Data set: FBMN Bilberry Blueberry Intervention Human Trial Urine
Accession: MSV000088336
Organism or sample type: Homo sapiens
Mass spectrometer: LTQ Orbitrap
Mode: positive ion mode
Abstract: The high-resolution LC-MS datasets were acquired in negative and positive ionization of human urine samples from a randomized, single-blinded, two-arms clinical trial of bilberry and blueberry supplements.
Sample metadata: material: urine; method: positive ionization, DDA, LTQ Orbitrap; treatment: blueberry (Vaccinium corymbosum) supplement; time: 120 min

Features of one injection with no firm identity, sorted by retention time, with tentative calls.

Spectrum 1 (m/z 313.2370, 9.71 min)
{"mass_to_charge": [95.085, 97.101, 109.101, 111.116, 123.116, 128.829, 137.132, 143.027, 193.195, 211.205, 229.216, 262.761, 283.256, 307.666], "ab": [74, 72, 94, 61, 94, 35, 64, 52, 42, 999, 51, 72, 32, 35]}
Ion C18H33O4+, likely [M+H]+ of C18H32O4; structure open.

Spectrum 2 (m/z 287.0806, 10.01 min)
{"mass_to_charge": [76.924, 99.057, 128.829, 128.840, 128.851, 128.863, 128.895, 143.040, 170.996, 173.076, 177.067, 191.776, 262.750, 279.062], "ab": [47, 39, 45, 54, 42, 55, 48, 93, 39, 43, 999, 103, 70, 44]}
Ion formula probably C9H21O6P2+. A better scan would help confirm this.
Structure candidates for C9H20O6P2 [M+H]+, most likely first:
- 0.29 CCC1(COP(C)(=O)OC)COP(C)(=O)OC1
- 0.71 none of these

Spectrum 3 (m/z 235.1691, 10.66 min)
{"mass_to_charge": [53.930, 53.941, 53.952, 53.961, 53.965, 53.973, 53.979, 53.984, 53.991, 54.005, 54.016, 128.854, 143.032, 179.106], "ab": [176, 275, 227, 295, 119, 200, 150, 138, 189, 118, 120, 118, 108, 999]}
Precursor loses C4H8 to 179.106. Ion C15H23O2+, likely [M+H]+ of C15H22O2; structure open. Much of the strong signal is not assigned to this ion.

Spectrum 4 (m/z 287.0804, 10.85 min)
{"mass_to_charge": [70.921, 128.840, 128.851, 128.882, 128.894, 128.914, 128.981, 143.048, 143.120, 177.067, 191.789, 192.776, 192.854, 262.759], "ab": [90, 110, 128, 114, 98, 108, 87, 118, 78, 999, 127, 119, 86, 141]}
Ion C9H21O6P2+, likely [M+H]+ of C9H20O6P2; structure open.
Structure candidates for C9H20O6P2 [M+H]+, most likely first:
- 0.46 CCC1(COP(C)(=O)OC)COP(C)(=O)OC1
- 0.54 none of these

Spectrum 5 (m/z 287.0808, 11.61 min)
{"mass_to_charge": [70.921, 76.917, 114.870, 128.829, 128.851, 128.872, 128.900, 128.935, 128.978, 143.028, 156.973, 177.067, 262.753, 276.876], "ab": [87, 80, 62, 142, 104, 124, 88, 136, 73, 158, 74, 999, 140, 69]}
Tentatively CCC1(COP(C)(=O)OC)COP(C)(=O)OC1 (C9H20O6P2, [M+H]+).
Structure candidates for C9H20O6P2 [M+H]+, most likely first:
- 0.54 CCC1(COP(C)(=O)OC)COP(C)(=O)OC1
- 0.46 none of these
